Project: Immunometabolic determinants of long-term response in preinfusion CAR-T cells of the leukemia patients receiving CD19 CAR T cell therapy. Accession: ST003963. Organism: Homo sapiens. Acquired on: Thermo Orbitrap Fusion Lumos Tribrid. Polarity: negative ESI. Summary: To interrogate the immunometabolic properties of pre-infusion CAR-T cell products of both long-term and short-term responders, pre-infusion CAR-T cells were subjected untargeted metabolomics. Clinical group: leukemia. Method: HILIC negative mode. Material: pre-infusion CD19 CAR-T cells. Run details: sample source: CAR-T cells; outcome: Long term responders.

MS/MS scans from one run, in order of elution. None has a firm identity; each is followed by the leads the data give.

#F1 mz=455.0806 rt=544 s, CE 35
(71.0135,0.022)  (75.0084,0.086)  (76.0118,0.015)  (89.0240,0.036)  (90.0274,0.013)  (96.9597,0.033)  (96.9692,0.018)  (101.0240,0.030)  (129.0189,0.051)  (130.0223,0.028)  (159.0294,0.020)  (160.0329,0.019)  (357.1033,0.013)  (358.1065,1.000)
Small ions: 129.0189 C5H5O4-, 75.0084 C2H3O3-.

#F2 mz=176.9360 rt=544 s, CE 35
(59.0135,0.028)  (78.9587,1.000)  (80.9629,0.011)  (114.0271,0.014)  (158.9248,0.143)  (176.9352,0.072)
Losses from the precursor: H2O to 158.9248, H3PO4 to 78.9587.

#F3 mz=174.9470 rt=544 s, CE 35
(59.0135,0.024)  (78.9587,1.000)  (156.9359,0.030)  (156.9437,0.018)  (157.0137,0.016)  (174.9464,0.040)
Likely inorganic or metal-containing ion. Confidence 0.80.

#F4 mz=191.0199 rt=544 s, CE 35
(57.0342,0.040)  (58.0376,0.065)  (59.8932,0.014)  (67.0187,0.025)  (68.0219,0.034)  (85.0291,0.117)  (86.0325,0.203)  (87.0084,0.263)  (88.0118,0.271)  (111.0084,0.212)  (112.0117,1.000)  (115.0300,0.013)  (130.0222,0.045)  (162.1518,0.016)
Composition C6H7O7-; not identified further. Much of the strong signal is not assigned to this ion.

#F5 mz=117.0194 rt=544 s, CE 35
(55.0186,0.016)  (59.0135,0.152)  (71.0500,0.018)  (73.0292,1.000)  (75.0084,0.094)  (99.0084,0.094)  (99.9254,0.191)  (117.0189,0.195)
Tentatively Succinic acid, O=C(O)CCC(=O)O (C4H6O4, [M-H]-). Confidence 0.63.
Peaks: 117.0189 C4H5O4- precursor; 99.0084 C4H3O3- loss of H2O; 75.0084 C2H3O3- loss of C2H2O; 73.0292 C3H5O2- loss of CO2; 59.0135 C2H3O2- loss of C2H2O2
Ranked candidates for C4H6O4 [M-H]-: Succinic acid, O=C(O)CCC(=O)O, p=0.63; none of these, p=0.37

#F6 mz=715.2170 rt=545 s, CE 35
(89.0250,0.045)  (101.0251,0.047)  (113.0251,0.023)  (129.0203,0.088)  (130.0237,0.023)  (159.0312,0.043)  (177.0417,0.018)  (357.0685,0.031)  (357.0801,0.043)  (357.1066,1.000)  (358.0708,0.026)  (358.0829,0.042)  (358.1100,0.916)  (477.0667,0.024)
Composition C24H43O24-; not identified further.

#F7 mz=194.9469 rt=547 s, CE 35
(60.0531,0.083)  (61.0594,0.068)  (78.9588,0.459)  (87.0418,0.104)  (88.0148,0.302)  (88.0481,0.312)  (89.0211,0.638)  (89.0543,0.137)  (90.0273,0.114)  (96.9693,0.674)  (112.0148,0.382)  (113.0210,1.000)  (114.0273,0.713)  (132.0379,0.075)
Likely inorganic or metal-containing ion. This scan alone may not settle the call. Confidence 0.78. The spectrum may be mixed.

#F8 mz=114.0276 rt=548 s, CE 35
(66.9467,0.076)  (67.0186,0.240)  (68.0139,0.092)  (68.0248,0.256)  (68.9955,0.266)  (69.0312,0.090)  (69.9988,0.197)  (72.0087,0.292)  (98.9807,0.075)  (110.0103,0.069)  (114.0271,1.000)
No annotation.

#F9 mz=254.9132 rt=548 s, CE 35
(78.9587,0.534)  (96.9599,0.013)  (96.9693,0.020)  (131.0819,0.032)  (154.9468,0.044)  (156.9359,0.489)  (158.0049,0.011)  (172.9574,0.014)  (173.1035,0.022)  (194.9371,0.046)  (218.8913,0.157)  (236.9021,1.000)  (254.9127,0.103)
Likely inorganic or metal-containing ion. Confidence 0.80.

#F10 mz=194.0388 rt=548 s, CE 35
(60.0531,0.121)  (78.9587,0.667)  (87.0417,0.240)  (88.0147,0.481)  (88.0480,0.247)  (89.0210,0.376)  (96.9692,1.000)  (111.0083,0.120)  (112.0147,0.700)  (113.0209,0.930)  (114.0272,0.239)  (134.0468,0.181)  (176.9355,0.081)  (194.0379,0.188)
Small ions: 134.0468 C5H4N5-.

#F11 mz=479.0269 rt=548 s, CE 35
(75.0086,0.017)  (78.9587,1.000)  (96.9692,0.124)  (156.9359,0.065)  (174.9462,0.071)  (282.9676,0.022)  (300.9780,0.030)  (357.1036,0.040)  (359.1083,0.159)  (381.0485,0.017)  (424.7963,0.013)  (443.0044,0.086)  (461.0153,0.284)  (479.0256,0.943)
Losses from the precursor: H2O to 461.0153. Tentative formulas, best first: C15H17N2O12P2- (74% of fragment height); C13H20O15PS- (80% of fragment height).

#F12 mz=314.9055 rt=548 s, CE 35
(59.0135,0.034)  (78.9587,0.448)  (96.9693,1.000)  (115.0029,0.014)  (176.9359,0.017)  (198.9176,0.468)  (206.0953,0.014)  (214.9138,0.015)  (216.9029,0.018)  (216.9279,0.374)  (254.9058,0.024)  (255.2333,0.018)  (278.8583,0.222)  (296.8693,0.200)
Likely inorganic or metal-containing ion. Confidence 0.80.

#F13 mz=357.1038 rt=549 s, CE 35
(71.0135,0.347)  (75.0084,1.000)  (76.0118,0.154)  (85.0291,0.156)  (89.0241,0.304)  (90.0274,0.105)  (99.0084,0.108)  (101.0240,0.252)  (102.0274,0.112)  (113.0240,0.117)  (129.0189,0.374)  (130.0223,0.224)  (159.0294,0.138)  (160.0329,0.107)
Likely Lactobionic acid, O=C(O)C(O)C(O)C(OC1OC(CO)C(O)C(O)C1O)C(O)CO or a close isomer (C12H22O12, [M-H]-). Confidence 0.87.
Peaks: 159.0294 C6H7O5- loss of C6H14O7; 129.0189 C5H5O4-; 113.0240 C5H5O3-; 101.0240 C4H5O3-; 99.0084 C4H3O3-; 89.0241 C3H5O3-; 85.0291 C4H5O2-; 75.0084 C2H3O3-; 71.0135 C3H3O2-
Ranked candidates for C12H22O12 [M-H]-: Lactobionic acid, O=C(O)C(O)C(O)C(OC1OC(CO)C(O)C(O)C1O)C(O)CO, p=0.31; melibionic acid, O=C(O)C(O)C(O)C(O)C(O)COC1OC(CO)C(O)C(O)C1O, p=0.08; O=C(O)C(O)C(O)C(OC1OC(O)C(CO)C(O)C1O)C(O)CO, p=0.04; O=C(OC1(CO)OC(CO)C(O)C1O)C(O)C(O)C(O)C(O)CO, p=0.04; O=C(O)C(O)C(O)C(O)C(CO)OC1OC(CO)C(O)C(O)C1O (in silico), p=0.04; none of these, p=0.49

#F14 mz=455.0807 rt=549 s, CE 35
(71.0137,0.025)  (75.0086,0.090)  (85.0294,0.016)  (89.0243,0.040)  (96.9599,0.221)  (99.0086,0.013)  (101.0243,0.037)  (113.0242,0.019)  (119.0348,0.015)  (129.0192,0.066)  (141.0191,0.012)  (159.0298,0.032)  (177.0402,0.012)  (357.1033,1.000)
Best ion formula, uncertain: C12H24O16P-. Confidence 0.58.
Peaks: 357.1033 C12H21O12- loss of H3PO4; 129.0192 C5H5O4-; 75.0086 C2H3O3-

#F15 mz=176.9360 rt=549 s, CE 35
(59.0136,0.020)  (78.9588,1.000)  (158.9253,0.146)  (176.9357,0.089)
Likely inorganic or metal-containing ion. This scan alone may not settle the call. Confidence 0.78.

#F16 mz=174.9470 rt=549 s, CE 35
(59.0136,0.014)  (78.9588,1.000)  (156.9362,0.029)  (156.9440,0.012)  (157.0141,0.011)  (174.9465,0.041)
Likely inorganic or metal-containing ion. Confidence 0.80.

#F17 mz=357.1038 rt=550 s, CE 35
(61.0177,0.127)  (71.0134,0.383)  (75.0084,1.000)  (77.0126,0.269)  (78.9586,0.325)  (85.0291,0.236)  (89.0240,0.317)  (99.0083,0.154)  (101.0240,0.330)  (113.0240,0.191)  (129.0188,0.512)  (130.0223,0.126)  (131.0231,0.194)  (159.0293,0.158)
Likely Lactobionic acid, O=C(O)C(O)C(O)C(OC1OC(CO)C(O)C(O)C1O)C(O)CO or a close isomer (C12H22O12, [M-H]-). Confidence 0.85.
Peaks: 159.0293 C6H7O5- loss of C6H14O7; 129.0188 C5H5O4-; 113.0240 C5H5O3-; 101.0240 C4H5O3-; 99.0083 C4H3O3-; 89.0240 C3H5O3-; 85.0291 C4H5O2-; 75.0084 C2H3O3-; 71.0134 C3H3O2-
Ranked candidates for C12H22O12 [M-H]-: Lactobionic acid, O=C(O)C(O)C(O)C(OC1OC(CO)C(O)C(O)C1O)C(O)CO, p=0.31; melibionic acid, O=C(O)C(O)C(O)C(O)C(O)COC1OC(CO)C(O)C(O)C1O, p=0.08; O=C(O)C(O)C(O)C(OC1OC(O)C(CO)C(O)C1O)C(O)CO, p=0.04; O=C(OC1(CO)OC(CO)C(O)C1O)C(O)C(O)C(O)C(O)CO, p=0.04; O=C(O)C(O)C(O)C(O)C(CO)OC1OC(CO)C(O)C(O)C1O (in silico), p=0.04; none of these, p=0.49

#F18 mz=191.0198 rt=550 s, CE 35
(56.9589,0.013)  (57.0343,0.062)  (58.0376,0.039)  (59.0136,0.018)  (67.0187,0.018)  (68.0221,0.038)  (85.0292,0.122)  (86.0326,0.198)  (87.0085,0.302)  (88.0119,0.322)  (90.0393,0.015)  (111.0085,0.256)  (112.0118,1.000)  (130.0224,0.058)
Composition C6H7O7-; not identified further. Much of the strong signal is not assigned to this ion.

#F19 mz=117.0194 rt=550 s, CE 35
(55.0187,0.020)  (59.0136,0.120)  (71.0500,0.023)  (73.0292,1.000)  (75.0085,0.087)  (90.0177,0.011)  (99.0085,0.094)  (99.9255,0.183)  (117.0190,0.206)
Tentatively Succinic acid, O=C(O)CCC(=O)O (C4H6O4, [M-H]-). Confidence 0.63.
Peaks: 117.0190 C4H5O4- precursor; 99.0085 C4H3O3- loss of H2O; 75.0085 C2H3O3- loss of C2H2O; 73.0292 C3H5O2- loss of CO2; 59.0136 C2H3O2- loss of C2H2O2
Ranked candidates for C4H6O4 [M-H]-: Succinic acid, O=C(O)CCC(=O)O, p=0.63; none of these, p=0.37

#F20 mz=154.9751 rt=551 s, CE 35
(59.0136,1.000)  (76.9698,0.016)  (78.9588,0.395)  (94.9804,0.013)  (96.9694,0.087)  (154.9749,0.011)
Tentatively 2-Phosphoglycolic Acid, O=C(O)COP(=O)(O)O (C2H5O6P, [M-H]-). Confidence 0.70. The spectrum may be mixed.
Peaks: 154.9749 C2H4O6P- precursor; 96.9694 H2O4P- loss of C2H2O2; 78.9588 O3P- loss of C2H4O3; 59.0136 C2H3O2- loss of HO4P
Ranked candidates for C2H5O6P [M-H]-: 2-Phosphoglycolic Acid, O=C(O)COP(=O)(O)O, p=0.70; none of these, p=0.30

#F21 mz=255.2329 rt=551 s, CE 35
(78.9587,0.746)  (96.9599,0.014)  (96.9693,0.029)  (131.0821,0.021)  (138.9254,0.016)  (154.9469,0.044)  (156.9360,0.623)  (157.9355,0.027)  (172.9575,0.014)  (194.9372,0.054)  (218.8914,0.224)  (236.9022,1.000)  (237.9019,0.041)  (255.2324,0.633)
Best ion formula, uncertain: C16H31O2-. Much of the strong signal is not assigned to this ion. The spectrum may be mixed.

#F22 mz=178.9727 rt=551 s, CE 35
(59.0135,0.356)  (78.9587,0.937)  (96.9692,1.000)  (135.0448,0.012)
Likely salt cluster ion: C2H5O6PNa-. Confidence 0.96.

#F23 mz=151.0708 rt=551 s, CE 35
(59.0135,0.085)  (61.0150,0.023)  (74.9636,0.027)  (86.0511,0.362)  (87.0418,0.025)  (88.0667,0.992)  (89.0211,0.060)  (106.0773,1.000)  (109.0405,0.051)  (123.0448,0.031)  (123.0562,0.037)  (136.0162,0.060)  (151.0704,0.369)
Small ions: 59.0135 C2H3O2-.

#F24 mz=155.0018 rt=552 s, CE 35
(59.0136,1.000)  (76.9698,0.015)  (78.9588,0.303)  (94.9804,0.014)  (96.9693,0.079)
Likely inorganic or metal-containing ion. Confidence 0.80.

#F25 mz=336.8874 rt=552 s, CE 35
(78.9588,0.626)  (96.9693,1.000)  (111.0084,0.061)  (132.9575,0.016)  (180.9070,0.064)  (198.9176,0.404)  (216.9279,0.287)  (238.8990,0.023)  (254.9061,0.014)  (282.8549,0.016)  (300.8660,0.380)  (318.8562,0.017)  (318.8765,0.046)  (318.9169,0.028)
Likely inorganic or metal-containing ion. Confidence 0.80.

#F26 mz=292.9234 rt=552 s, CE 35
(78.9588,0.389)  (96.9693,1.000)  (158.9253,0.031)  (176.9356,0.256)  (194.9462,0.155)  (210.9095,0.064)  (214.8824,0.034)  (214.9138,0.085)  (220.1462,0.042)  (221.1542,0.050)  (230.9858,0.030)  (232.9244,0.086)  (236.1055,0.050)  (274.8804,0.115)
Likely inorganic or metal-containing ion. Confidence 0.80.

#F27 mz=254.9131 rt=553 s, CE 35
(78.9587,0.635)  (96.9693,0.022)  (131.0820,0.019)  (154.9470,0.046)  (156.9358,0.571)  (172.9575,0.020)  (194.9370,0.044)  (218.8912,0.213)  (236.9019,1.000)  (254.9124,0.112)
Likely inorganic or metal-containing ion. Confidence 0.80.

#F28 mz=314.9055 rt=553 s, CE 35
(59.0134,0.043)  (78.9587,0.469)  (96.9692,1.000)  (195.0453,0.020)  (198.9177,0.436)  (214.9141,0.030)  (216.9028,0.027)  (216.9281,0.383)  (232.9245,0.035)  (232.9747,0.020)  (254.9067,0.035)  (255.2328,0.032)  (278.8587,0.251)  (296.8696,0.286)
Likely inorganic or metal-containing ion. Confidence 0.80.

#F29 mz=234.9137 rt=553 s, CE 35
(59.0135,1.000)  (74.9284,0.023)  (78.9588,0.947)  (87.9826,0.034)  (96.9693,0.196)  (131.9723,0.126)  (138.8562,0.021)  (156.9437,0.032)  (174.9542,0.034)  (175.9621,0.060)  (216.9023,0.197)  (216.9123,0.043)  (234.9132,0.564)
Likely inorganic or metal-containing ion. Confidence 0.80.
